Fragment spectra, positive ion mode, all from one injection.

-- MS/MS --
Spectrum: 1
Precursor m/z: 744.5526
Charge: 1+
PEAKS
605.546		100
603.535		8 C39H71O4+
577.513		8
301.209		5
258.770		6
95.086		24 C7H11+
95.049		8 C6H7O+
93.070		12 C7H9+
92.001		12
91.054		7 C7H7+
89.919		5
85.101		7 C6H13+
83.085		10 C6H11+
81.070		34 C6H9+
79.054		21 C6H7+
72.081		18 C4H10N+
71.085		7 C5H11+
69.070		21 C5H9+
68.058		9
67.054		56 C5H7+
65.039		6 C5H5+
57.070		24 C4H9+
55.055		39 C4H7+
53.039		5 C4H5+
53.003		9 C3HO+
Call: Ion formula C41H79NO8P+; adduct and structure open. Class: Glycerophospholipids. Confidence 0.92. tR 413 s. Energy setting: 53.

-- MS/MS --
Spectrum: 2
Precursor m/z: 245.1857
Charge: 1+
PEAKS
92.003		28
91.998		5
87.100		64
87.095		9
86.097		100 C5H12N+
85.028		42 C4H5O2+
77.071		6 C2H9N2O+
Call: Ion formula probably C12H25N2O3+. Confidence 0.77. tR 420 s. Energy setting: 53.
Possible structures for C12H24N2O3 [M+H]+ (probability): Leucylleucine, CC(C)CC(N)C(=O)NC(CC(C)C)C(=O)O 0.15; not listed 0.85

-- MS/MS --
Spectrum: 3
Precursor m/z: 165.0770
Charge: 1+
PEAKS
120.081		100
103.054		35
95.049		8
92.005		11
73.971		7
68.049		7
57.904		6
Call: Ion formula C7H9N4O+; adduct and structure open. This scan alone may not settle the call. Some main peaks are unassigned, so the spectrum may be mixed. tR 420 s. Energy setting: 53.

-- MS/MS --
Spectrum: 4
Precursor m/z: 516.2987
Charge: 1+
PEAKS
499.292		42
481.282		100
463.271		54
210.136		11
209.132		8 C16H17+
200.152		6
186.136		6
160.120		7
159.117		8 C12H15+
158.105		8
157.101		10 C12H13+
155.086		8 C12H11+
145.102		8 C11H13+
143.086		8 C11H11+
142.078		9
141.070		10 C11H9+
133.101		7 C10H13+
131.086		8 C10H11+
129.070		9 C10H9+
128.062		9
126.022		54 C2H8NO3S+
120.089		7
119.086		17 C9H11+
117.070		9 C9H9+
107.086		11 C8H11+
106.073		13
105.070		30 C8H9+
95.086		8 C7H11+
95.049		12 C6H7O+
93.070		12 C7H9+
92.058		12
91.054		46 C7H7+
81.070		16 C6H9+
79.054		24 C6H7+
67.054		18 C5H7+
55.055		18 C4H7+
Call: Ion formula C26H46NO7S+; adduct and structure open. Confidence 0.92. tR 426 s. Energy setting: 53.

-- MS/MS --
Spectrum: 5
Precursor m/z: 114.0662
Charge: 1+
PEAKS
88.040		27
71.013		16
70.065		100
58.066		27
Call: Likely formula C4H7N3O ([M+H]+, ion C4H8N3O+). tR 426 s. Energy setting: 53.

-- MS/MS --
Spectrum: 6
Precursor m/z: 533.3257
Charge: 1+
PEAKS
517.303		100
499.292		63
481.282		43
463.270		12
228.147		10
210.136		15 C11H18N2O2+•
209.133		10
208.064		9 C7H14NO4S+
200.152		10
159.117		9 C12H15+
157.101		12 C12H13+
145.102		10 C11H13+
143.086		12 C11H11+
142.079		11 C11H10+•
141.070		10 C11H9+
133.102		10 C10H13+
131.086		9 C10H11+
129.071		12
128.062		11 C10H8+•
126.022		73 C2H8NO3S+
120.089		10
119.086		19 C9H11+
117.070		10 C9H9+
108.012		9 C2H6NO2S+
107.086		13 C8H11+
106.073		15
105.070		37 C8H9+
95.086		11 C7H11+
95.049		11 C6H7O+
93.070		15 C7H9+
92.058		16
91.054		48 C7H7+
81.070		19 C6H9+
79.054		26 C6H7+
67.054		22 C5H7+
55.055		20 C4H7+
Call: Ion formula probably C26H49N2O7S+. Confidence 0.71. tR 429 s. Energy setting: 53.

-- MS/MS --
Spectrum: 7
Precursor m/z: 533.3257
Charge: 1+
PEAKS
518.302		100 C25H46N2O7S+•
500.291		57 C25H44N2O6S+•
482.280		38
464.267		10 C22H42NO7S+
227.143		11 C16H19O+
209.133		14
199.149		9 C15H19+
183.117		9 C14H15+
171.117		9 C13H15+
169.101		8 C13H13+
159.118		10 C12H15+
157.101		9 C12H13+
155.086		9 C12H11+
145.101		12 C11H13+
143.086		15 C11H11+
142.078		9
141.070		10 C11H9+
133.101		13 C10H13+
131.085		11 C10H11+
129.071		16 C10H9+
128.062		12 C10H8+•
128.018		30
126.022		36 C2H8NO3S+
119.086		20 C9H11+
117.070		13 C9H9+
107.086		13 C8H11+
105.070		37 C8H9+
95.086		13 C7H11+
95.049		14 C6H7O+
93.070		16 C7H9+
92.058		8
91.054		45 C7H7+
81.070		17 C6H9+
79.054		25 C6H7+
67.054		20 C5H7+
55.055		19 C4H7+
Call: [M+NH4]+ of C26H45NO7S; a weak lead is Taurocholic acid, CC(CCC(=O)NCCS(=O)(=O)O)C1CCC2C3C(O)CC4CC(O)CCC4(C)C3CC(O)C12C or something close to it. Confidence 0.52. tR 429 s. Energy setting: 53.

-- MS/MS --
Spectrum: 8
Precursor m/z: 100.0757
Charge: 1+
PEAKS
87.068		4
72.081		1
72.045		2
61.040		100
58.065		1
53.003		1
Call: Ion formula C5H10NO+; adduct and structure open. Some main peaks are unassigned, so the spectrum may be mixed. tR 429 s. Energy setting: 53.

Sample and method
Instrument: Thermo Q Exactive Orbitrap
Run details: run type: pooled QC; chromatography: HILIC; Merck SeQuant ZIC-HILIC (150 x 2.1 mm, 5 µm); material: Duodenum; sample source: Quality Control
Dataset: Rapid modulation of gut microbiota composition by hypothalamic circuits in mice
